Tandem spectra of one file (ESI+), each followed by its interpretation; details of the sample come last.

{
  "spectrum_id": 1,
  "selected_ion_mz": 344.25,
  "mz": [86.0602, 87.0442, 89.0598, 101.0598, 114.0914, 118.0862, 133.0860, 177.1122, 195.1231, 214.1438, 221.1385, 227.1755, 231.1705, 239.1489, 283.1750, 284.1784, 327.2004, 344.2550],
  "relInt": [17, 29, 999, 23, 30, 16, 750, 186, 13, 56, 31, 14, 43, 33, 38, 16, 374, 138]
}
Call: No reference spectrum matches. No formula scored well. Small ions: 133.0860 C6H13O3+, 89.0598 C4H9O2+. Possible markers: 133.0860 (polyethylene glycol unit), 89.0598 (polyethylene glycol unit). Elutes at 196 s.

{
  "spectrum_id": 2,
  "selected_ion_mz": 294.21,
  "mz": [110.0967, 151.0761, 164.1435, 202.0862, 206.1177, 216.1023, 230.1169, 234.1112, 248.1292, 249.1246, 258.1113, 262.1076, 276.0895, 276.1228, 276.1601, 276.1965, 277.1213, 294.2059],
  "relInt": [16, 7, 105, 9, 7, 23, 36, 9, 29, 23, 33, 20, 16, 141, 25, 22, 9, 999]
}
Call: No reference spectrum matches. No formula scored well. Elutes at 201 s.

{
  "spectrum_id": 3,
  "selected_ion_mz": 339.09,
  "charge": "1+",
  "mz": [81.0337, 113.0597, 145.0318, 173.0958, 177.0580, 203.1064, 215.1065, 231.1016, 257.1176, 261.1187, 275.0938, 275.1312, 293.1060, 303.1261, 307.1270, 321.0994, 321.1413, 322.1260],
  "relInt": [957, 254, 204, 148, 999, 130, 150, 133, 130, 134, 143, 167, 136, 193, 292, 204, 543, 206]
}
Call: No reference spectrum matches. No formula scored well. Small ions: 113.0597 C6H9O2+, 81.0337 C5H5O+. Elutes at 202 s.

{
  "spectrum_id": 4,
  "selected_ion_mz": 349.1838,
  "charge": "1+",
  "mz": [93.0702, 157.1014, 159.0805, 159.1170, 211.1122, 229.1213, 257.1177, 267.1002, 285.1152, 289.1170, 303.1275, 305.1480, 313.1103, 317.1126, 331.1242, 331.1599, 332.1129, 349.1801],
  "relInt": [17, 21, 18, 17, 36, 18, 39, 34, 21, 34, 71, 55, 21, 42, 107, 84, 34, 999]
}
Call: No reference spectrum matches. No formula scored well. Small ions: 159.1170 C12H15+, 157.1014 C12H13+, 93.0702 C7H9+. Elutes at 204 s.

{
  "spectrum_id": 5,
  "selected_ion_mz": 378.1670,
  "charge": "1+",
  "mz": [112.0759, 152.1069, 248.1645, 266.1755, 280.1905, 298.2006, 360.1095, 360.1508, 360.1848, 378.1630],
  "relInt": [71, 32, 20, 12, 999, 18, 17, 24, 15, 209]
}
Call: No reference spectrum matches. No formula scored well. Small ions: 112.0759 C6H10NO+. Elutes at 209 s.

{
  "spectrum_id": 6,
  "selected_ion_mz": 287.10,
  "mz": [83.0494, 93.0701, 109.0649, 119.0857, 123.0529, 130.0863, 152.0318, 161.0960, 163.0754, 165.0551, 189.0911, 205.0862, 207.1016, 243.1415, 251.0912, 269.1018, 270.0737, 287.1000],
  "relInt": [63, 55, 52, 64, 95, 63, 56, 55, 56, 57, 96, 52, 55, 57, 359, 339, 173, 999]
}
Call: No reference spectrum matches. No formula scored well. Small ions: 130.0863 C6H12NO2+, 119.0857 C9H11+, 109.0649 C7H9O+, 93.0701 C7H9+, 83.0494 C5H7O+. Elutes at 209 s.

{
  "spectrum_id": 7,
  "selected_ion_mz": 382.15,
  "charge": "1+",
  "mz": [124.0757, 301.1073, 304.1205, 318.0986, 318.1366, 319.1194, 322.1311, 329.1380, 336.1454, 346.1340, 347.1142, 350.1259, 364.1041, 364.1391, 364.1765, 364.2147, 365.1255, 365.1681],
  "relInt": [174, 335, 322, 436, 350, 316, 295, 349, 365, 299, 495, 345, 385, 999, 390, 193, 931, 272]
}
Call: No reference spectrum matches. No formula scored well. Small ions: 124.0757 C7H10NO+. Elutes at 210 s.

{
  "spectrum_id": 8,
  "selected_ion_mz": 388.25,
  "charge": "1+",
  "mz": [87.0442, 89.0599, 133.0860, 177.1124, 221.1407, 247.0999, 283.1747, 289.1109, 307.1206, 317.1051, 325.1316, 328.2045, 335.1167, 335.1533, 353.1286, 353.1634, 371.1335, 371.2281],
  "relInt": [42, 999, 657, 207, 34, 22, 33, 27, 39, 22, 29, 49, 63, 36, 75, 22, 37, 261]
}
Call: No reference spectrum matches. No formula scored well. Small ions: 133.0860 C6H13O3+, 89.0599 C4H9O2+. Possible markers: 133.0860 (polyethylene glycol unit), 89.0599 (polyethylene glycol unit). Elutes at 211 s.

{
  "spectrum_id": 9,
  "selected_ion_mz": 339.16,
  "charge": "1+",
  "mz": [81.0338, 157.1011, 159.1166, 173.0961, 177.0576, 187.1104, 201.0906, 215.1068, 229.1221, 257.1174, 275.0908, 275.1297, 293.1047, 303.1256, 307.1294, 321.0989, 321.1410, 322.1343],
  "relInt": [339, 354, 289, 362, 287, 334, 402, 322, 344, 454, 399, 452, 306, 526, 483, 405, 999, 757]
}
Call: Reads as calcium adduct ion (CaC15H27N2O4+). Elutes at 212 s.

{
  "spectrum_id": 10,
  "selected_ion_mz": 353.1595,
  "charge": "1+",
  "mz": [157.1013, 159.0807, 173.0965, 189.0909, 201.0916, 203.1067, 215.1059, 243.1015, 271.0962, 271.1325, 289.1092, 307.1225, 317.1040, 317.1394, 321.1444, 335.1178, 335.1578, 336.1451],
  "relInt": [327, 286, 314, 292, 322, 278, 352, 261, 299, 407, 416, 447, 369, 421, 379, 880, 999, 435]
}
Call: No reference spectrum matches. No formula scored well. Small ions: 157.1013 C12H13+. Elutes at 212 s.

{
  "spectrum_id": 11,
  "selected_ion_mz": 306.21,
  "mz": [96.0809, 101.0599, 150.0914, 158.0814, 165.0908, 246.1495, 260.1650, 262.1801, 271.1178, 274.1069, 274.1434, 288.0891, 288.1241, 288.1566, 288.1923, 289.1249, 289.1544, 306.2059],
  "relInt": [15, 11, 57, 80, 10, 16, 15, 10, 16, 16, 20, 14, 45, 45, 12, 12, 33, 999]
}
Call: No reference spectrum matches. No formula scored well. Small ions: 101.0599 C5H9O2+, 96.0809 C6H10N+. Elutes at 213 s.

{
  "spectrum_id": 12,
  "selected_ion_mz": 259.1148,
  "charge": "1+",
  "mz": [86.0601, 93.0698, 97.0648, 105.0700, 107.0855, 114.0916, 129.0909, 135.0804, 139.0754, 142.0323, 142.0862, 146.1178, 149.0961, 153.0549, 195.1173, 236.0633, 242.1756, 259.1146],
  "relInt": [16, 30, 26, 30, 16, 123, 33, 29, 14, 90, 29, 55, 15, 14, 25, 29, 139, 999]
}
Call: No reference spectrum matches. No formula scored well. Small ions: 149.0961 C10H13O+, 142.0862 C7H12NO2+, 129.0909 C7H13O2+, 114.0916 C6H12NO+, 107.0855 C8H11+, 105.0700 C8H9+, 97.0648 C6H9O+, 93.0698 C7H9+, 86.0601 C4H8NO+. Elutes at 214 s.

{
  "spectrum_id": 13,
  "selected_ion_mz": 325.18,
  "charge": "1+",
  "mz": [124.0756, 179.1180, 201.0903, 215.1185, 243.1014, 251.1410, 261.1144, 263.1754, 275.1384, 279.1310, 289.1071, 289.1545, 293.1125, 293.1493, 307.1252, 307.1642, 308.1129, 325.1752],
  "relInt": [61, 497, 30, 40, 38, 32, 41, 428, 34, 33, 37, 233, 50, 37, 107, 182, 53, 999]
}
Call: Reads as calcium adduct ion (CaC15H29N2O3+). Elutes at 214 s.

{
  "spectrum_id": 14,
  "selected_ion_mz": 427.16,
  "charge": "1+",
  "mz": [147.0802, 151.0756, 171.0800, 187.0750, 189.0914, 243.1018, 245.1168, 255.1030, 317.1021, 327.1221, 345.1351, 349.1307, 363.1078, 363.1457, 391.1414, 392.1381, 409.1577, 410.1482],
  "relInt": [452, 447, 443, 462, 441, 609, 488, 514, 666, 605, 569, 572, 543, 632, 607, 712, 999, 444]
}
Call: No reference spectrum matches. No formula scored well. Elutes at 217 s.

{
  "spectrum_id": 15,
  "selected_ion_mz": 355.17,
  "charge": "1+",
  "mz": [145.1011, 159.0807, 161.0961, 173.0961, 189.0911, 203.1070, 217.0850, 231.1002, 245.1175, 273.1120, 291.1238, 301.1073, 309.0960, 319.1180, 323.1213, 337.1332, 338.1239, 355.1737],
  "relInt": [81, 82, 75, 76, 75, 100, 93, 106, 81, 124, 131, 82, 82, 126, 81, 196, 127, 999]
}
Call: Reads as calcium adduct ion (CaC13H33NO5S+). Elutes at 221 s.

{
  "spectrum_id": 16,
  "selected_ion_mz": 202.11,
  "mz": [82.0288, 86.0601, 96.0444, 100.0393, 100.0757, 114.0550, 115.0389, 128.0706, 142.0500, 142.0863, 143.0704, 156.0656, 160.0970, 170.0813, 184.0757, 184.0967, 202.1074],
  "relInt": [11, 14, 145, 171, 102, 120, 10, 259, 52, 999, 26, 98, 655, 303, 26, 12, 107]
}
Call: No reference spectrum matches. No formula scored well. Elutes at 223 s.

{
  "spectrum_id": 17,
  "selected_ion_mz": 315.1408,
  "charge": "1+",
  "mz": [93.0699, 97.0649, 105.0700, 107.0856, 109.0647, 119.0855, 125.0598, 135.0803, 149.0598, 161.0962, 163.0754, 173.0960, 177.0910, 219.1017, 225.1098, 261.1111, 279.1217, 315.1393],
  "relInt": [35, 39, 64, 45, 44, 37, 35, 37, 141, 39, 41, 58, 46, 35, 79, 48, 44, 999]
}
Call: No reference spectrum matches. No formula scored well. Small ions: 125.0598 C7H9O2+, 119.0855 C9H11+, 107.0856 C8H11+, 105.0700 C8H9+, 97.0649 C6H9O+, 93.0699 C7H9+. Elutes at 228 s.

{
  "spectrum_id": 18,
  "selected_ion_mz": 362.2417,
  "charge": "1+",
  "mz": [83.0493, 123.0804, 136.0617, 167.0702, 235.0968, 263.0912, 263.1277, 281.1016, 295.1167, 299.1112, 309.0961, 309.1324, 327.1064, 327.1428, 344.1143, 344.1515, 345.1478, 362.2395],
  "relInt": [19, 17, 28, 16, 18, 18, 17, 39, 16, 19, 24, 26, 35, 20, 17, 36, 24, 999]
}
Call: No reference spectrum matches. No formula scored well. Small ions: 136.0617 C5H6N5+, 123.0804 C8H11O+, 83.0493 C5H7O+. Possible markers: 136.0617 (protonated adenine). Elutes at 232 s.

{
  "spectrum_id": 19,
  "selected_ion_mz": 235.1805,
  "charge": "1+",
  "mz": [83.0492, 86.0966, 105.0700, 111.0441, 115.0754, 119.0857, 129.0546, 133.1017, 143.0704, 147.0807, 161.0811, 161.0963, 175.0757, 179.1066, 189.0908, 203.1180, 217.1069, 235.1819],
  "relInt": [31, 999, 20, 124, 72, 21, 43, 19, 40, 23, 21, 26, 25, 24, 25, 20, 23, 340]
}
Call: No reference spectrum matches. No formula scored well. Small ions: 86.0966 C5H12N+. Possible markers: 86.0966 (leucine or isoleucine immonium). Elutes at 233 s.

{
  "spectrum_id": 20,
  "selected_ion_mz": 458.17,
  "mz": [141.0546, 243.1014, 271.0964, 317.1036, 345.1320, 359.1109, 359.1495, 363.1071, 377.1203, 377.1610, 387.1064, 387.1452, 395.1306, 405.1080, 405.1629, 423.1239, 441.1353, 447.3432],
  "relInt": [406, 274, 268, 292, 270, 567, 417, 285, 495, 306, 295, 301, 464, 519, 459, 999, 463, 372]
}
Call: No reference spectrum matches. No formula scored well. Small ions: 141.0546 C7H9O3+. Elutes at 236 s.

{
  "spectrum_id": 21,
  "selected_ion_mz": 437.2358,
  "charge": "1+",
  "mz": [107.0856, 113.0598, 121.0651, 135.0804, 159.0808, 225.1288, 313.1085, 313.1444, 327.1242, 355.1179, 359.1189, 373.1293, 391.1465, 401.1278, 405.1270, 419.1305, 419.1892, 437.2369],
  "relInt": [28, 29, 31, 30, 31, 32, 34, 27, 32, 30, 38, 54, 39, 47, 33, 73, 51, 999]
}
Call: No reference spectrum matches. No formula scored well. Small ions: 135.0804 C9H11O+, 121.0651 C8H9O+, 113.0598 C6H9O2+, 107.0856 C8H11+. Elutes at 236 s.

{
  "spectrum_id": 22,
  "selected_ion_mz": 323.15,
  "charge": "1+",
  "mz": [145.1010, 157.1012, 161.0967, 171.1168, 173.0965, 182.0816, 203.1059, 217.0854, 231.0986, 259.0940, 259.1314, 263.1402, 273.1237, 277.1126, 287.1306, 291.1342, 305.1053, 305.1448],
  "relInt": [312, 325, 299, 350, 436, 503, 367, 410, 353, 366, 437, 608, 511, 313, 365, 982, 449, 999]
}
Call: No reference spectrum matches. No formula scored well. Small ions: 171.1168 C13H15+, 157.1012 C12H13+, 145.1010 C11H13+. Elutes at 238 s.

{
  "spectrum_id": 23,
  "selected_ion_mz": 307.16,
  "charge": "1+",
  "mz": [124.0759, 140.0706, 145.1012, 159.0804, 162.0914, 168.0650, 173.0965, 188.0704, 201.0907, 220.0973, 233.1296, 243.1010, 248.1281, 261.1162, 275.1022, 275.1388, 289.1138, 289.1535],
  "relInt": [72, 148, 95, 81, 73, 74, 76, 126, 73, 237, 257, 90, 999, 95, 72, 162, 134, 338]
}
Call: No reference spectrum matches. No formula scored well. Small ions: 140.0706 C7H10NO2+, 124.0759 C7H10NO+. Elutes at 239 s.

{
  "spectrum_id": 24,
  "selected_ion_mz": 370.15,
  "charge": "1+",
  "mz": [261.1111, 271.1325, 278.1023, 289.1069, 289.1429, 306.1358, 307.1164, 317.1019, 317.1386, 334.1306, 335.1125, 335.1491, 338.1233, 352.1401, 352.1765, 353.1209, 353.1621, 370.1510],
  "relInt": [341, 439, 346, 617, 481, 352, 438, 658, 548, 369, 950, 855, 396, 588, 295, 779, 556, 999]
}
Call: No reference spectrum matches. No formula scored well. Elutes at 241 s.

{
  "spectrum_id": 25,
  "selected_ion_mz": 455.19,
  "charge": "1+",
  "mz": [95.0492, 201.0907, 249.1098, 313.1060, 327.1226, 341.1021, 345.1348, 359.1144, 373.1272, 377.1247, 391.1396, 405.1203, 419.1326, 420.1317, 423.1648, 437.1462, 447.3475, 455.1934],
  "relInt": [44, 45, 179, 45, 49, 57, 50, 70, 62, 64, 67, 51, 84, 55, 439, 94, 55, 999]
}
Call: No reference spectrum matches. No formula scored well. Small ions: 95.0492 C6H7O+. Elutes at 246 s.

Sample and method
Source given for the study: environmental samples
Acquired on: Q Exactive
Sample: material: coral reef seawater dissolved organic matter; setting: coral reef; extract: PPL solid phase extraction
Title: Coral Reef DOM - HRAMP
Keywords: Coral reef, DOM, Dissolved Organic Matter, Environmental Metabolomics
